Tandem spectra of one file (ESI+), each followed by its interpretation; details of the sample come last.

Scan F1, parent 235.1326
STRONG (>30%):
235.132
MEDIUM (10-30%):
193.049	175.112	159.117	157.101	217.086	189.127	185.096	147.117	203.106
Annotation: Composition C14H19O3+; not identified further. Estimated probability 1.00. RT 9.3 min.
Annotated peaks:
235.132 C14H19O3+ precursor
203.106 C13H15O2+ (loss of CH4O)
189.127 C13H17O+ (loss of CH2O2)
185.096 C13H13O+ (loss of CH6O2)
175.112 C12H15O+ (loss of C2H4O2)
159.117 C12H15+ (loss of C2H4O3)
157.101 C12H13+ (loss of C2H6O3)
147.117 C11H15+ (loss of C3H4O3)

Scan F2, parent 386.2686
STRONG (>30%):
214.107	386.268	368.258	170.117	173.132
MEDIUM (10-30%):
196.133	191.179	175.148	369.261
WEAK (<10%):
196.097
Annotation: Likely formula C24H35NO3 ([M+H]+, ion C24H36NO3+). Estimated probability 0.92. RT 9.2 min.
Annotated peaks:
386.268 C24H36NO3+ precursor
368.258 C24H34NO2+ (loss of H2O)
196.133 C11H18NO2+ (loss of C13H18O)
196.097 C10H14NO3+ (loss of C14H22)
191.179 C14H23+ (loss of C10H13NO3)
175.148 C13H19+
173.132 C13H17+
170.117 C9H16NO2+

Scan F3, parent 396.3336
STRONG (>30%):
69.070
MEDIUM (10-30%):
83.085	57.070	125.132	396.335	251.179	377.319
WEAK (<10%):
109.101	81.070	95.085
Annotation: By mass alone: 125.132 C9H17+, 109.101 C8H13+, 95.085 C7H11+, 83.085 C6H11+, 81.070 C6H9+, 69.070 C5H9+, 57.070 C4H9+. RT 9.2 min.

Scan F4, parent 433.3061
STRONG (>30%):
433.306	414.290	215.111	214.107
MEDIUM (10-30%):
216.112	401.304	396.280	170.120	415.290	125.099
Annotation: Tentative composition C25H41N2O4+. Another ion of the same compound would help confirm this. RT 9.2 min.

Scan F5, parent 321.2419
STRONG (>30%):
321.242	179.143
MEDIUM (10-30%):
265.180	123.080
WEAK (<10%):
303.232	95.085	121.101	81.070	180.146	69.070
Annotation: Tentatively the lipid FA 20:4;O (C20H32O3, [M+H]+). Estimated probability 0.53. RT 9.1 min.
Annotated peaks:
321.242 C20H33O3+ precursor
303.232 C20H31O2+ (loss of H2O)
265.180 C16H25O3+ (loss of C4H8)
179.143 C12H19O+ (loss of C8H14O2)
123.080 C8H11O+ (loss of C12H22O2)
95.085 C7H11+
81.070 C6H9+
69.070 C5H9+

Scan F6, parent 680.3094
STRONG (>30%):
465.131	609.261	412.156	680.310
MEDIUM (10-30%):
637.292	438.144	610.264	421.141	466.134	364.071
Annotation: No annotation. RT 9.1 min.

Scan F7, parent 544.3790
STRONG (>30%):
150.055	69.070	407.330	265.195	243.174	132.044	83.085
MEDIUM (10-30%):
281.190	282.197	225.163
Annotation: Tentative formulas, best first: C36H50NO3+ 0.28. By mass alone: 83.085 C6H11+, 69.070 C5H9+. RT 9.3 min.

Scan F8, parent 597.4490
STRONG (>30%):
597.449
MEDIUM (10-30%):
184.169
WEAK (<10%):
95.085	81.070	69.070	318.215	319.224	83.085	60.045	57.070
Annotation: Tentative composition C36H62NaO5+. This scan alone may not settle the call. Estimated probability 0.62. RT 9.2 min.
Annotated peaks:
597.449 C36H62NaO5+ precursor
319.224 C18H32NaO3+
95.085 C7H11+
83.085 C6H11+
81.070 C6H9+
69.070 C5H9+
57.070 C4H9+

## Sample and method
Source: Alternaria
MS platform: Q Exactive
Study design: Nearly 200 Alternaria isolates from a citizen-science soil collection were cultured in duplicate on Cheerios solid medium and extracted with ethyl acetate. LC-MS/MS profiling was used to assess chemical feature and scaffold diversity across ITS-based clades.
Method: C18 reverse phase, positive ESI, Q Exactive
Material: fungal culture extract
Extract: ethyl acetate
Time: 3 weeks
Title: Chemical and Genetic Fungal Diversity
Tags: LCMS, ALTERNARIA
Accession: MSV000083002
